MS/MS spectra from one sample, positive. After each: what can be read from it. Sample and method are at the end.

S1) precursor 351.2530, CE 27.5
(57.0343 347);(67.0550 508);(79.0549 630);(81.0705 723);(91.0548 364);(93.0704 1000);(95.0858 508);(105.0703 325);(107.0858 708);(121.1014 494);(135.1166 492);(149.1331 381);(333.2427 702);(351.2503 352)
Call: Mass differences fit H2O to 333.2427. A weak lead: MG 18:3;O, C21H36O5, [M+H-H2O]+.

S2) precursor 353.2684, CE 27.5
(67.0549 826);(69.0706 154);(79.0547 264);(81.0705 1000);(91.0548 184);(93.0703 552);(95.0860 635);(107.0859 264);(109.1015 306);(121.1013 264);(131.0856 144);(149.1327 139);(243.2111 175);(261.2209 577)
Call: A weak lead: MG 18:3, C21H36O4, [M+H]+.

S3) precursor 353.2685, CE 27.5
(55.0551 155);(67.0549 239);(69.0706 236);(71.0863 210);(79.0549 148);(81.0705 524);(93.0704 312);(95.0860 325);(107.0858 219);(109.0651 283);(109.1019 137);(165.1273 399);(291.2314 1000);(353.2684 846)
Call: Likely formula C21H36O4 ([M+H]+, ion C21H37O4+).
Candidates for C21H36O4 [M+H]+, with the chance of each: CCCCCc1cc(C)c(CCCCCCCCC(=O)OCCO)o1 (in silico) (10%) | CCCCc1oc(CCCCCCCCC(=O)OCCO)c(C)c1C (in silico) (3%) | none of these (87%)

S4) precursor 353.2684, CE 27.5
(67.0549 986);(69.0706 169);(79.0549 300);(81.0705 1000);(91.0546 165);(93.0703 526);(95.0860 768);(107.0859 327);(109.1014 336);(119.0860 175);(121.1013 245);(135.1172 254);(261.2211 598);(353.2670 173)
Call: Fragment formulas: 261.2211 C18H29O+, 109.1014 C8H13+, 95.0860 C7H11+, 93.0703 C7H9+, 81.0705 C6H9+, 67.0549 C5H7+. A weak lead: MG 18:3, C21H36O4, [M+H]+.

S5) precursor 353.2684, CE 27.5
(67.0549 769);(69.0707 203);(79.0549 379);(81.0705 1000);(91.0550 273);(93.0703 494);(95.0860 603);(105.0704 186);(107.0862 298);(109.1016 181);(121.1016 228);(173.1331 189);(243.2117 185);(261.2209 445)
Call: Main product ions: 81.0705 C6H9+, 67.0549 C5H7+. A weak lead: MG 18:3, C21H36O4, [M+H]+.

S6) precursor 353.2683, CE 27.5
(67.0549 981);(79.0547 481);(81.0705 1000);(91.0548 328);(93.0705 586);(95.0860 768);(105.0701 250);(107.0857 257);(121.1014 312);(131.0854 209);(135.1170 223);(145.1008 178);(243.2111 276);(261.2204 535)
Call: Fragments: 95.0860 C7H11+, 81.0705 C6H9+, 67.0549 C5H7+. A weak lead: MG 18:3, C21H36O4, [M+H]+.

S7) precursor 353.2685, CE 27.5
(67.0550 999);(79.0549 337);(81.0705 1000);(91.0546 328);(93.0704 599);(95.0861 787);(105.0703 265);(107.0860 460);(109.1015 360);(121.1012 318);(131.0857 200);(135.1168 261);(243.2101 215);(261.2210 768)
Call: Fragment formulas: 261.2210 C18H29O+, 95.0861 C7H11+, 81.0705 C6H9+, 67.0550 C5H7+. A weak lead: MG 18:3, C21H36O4, [M+H]+.

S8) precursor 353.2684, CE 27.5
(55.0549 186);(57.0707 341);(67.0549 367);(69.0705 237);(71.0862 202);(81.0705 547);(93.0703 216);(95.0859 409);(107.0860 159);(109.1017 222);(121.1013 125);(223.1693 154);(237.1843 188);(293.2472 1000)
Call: Mass differences fit C2H4O2 to 293.2472. Likely formula C21H36O4 ([M+H]+, ion C21H37O4+).

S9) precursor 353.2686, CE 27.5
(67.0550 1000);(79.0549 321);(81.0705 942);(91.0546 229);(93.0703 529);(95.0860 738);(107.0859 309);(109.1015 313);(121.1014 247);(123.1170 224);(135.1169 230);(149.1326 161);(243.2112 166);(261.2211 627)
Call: A weak lead: MG 18:3, C21H36O4, [M+H]+.

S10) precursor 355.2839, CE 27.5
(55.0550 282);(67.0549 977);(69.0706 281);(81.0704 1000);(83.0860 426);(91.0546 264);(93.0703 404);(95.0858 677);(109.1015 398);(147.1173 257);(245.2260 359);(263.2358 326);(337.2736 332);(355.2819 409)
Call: Mass differences fit H2O to 337.2736. Composition C21H39O4+; not identified further.

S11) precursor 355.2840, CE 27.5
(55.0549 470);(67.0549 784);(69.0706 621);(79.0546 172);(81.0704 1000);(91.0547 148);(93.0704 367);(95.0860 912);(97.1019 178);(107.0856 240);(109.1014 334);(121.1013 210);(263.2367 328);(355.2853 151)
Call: Composition C21H39O4+; not identified further.

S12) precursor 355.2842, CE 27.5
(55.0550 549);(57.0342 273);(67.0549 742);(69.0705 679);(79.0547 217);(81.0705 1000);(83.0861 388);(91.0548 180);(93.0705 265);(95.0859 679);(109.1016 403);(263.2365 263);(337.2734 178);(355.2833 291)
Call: Mass differences fit H2O to 337.2734. Likely formula C21H38O4 ([M+H]+, ion C21H39O4+).

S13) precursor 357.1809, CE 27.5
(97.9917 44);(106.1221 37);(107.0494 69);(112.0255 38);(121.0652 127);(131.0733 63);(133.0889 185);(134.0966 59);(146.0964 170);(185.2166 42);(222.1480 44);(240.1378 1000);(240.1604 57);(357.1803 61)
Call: Fragment formulas: 146.0964 C10H12N+, 134.0966 C9H12N+, 121.0652 C8H9O+, 107.0494 C7H7O+. Likely formula C20H24N2O4 ([M+H]+, ion C20H25N2O4+).

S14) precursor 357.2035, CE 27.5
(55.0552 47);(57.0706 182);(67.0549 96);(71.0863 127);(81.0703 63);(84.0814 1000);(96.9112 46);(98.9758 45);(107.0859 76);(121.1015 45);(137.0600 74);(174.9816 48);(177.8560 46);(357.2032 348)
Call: Fragments with one fitting formula: 107.0859 C8H11+, 84.0814 C5H10N+, 67.0549 C5H7+. Formula: undetermined. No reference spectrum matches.

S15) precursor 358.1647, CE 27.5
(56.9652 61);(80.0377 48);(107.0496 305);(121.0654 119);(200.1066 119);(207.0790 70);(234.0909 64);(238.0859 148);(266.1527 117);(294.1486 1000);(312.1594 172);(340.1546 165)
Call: Mass differences fit H2O to 340.1546, CH2O2 to 312.1594, CH2O2 + H2O to 294.1486. Composition C20H24NO5+; not identified further.

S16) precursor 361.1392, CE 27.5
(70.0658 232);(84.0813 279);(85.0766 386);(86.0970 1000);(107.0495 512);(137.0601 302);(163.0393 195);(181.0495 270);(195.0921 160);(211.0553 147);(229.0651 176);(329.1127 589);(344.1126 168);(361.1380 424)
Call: Mass differences fit NH3 to 344.1126, CH4O to 329.1127. Ion formula probably C18H21N2O6+.
Candidates for C18H20N2O6 [M+H]+, with the chance of each: Nitrendipine, CCOC(=O)C1=C(C)NC(C)=C(C(=O)OC)C1c1cccc([N+](=O)[O-])c1 (26%) | none of these (74%)

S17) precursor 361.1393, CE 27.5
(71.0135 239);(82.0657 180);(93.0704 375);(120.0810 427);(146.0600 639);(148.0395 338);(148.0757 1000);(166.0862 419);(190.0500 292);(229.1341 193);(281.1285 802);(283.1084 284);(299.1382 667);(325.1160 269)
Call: Likely formula C18H20N2O6 ([M+H]+, ion C18H21N2O6+).
Candidates for C18H20N2O6 [M+H]+, with the chance of each: O=C(O)CN(CCN(CC(=O)O)c1ccccc1O)c1ccccc1O (13%) | Cc1[nH]c(C(=O)OCC(=O)Nc2ccc3c(c2)OCO3)c(C)c1C(C)O (12%) | none of these (75%)

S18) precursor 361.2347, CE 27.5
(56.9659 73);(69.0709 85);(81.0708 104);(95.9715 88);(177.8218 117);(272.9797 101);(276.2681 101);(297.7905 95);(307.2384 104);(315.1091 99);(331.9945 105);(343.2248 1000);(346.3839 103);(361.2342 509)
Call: Mass differences fit H2O to 343.2248. Fragments: 343.2248 C20H32NaO3+, 81.0708 C6H9+, 69.0709 C5H9+. Ion formula probably C20H34NaO4+.

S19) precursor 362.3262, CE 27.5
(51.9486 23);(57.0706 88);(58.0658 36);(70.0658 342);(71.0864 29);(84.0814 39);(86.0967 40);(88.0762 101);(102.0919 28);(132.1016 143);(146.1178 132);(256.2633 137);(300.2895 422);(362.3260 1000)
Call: Composition C20H44NO4+; not identified further.

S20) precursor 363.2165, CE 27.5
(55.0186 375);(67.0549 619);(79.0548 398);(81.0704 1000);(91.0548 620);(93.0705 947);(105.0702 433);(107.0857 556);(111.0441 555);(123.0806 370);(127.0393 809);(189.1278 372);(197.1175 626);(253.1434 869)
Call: Fragments: 253.1434 C14H21O4+, 93.0705 C7H9+, 81.0704 C6H9+. Likely formula C21H30O5 ([M+H]+, ion C21H31O5+).
Candidates for C21H30O5 [M+H]+, with the chance of each: Isohumulone, CC(C)=CCC(=O)C1(O)C(O)=C(C(=O)CC(C)C)C(=O)C1CC=C(C)C (27%) | CC(=CC=CC(C)C(O)C(C)c1cc(O)c(C)c(=O)o1)CC=CCCO (3%) | none of these (70%)

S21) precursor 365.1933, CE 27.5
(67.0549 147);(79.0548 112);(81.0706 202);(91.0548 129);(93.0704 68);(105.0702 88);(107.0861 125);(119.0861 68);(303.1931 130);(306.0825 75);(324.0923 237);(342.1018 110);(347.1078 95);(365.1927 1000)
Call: Ion formula probably C18H30NaO6+. The call may need more than this one scan.

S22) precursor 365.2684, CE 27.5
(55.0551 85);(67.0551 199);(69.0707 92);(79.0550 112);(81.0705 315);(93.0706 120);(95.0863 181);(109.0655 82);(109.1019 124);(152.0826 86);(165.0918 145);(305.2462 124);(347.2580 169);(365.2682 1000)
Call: Mass differences fit H2O to 347.2580. Likely formula C22H36O4 ([M+H]+, ion C22H37O4+).

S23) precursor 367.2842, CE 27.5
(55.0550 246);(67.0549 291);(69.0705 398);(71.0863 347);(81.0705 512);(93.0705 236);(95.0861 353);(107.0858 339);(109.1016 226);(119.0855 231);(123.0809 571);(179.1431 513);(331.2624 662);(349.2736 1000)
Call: Mass differences fit H2O to 349.2736. Likely formula C22H38O4 ([M+H]+, ion C22H39O4+).

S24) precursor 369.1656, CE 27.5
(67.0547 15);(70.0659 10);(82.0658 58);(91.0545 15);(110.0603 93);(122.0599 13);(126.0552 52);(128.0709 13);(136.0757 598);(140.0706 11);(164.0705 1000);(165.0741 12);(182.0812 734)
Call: Candidate ion formulas, none certain: C17H25N2O7+ (score 0.84, explains 95%). If right, neutral C17H24N2O7, [M+H]+. Assuming C17H25N2O7+: fragments: 182.0812 C9H12NO3+, 164.0705 C9H10NO2+, 136.0757 C8H10NO+. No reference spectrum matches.

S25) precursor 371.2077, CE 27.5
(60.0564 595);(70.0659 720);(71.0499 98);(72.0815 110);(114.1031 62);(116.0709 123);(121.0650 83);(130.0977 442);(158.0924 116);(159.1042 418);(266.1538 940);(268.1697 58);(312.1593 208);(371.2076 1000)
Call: Ion formula probably C20H27N4O3+.

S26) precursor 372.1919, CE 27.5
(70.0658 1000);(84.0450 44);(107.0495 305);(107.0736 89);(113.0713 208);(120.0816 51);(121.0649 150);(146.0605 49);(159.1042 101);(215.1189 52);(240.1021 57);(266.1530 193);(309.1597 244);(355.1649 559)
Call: Assigned ions: 309.1597 C19H21N2O2+, 107.0495 C7H7O+, 70.0658 C4H8N+. Likely formula C20H25N3O4 ([M+H]+, ion C20H26N3O4+).

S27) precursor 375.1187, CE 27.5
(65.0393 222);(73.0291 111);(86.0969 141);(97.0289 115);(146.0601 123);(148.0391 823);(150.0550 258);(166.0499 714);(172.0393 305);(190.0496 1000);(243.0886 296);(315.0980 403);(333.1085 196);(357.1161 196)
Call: Mass differences fit C2H2O to 333.1085, C2H4O2 to 315.0980, C8H13NO5 to 172.0393. Assigned ions: 190.0496 C10H8NO3+, 166.0499 C8H8NO3+, 148.0391 C8H6NO2+. Ion formula probably C18H19N2O7+.

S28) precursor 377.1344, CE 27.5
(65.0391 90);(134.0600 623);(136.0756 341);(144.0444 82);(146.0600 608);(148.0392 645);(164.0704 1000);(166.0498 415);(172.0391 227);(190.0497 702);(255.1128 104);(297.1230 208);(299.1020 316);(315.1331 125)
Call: Likely formula C18H20N2O7 ([M+H]+, ion C18H21N2O7+).

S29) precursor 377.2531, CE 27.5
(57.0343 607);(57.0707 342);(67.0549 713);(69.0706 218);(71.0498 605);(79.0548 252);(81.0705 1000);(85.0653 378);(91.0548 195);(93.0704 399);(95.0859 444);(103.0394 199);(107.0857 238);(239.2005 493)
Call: Ion formula probably C19H37O7+.

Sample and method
Source given for the study: Marchantia polymorpha
Instrument: Q Exactive
Project: Reference metabolome of Marchantia polymorpha, several tissues, redundant spectra removed
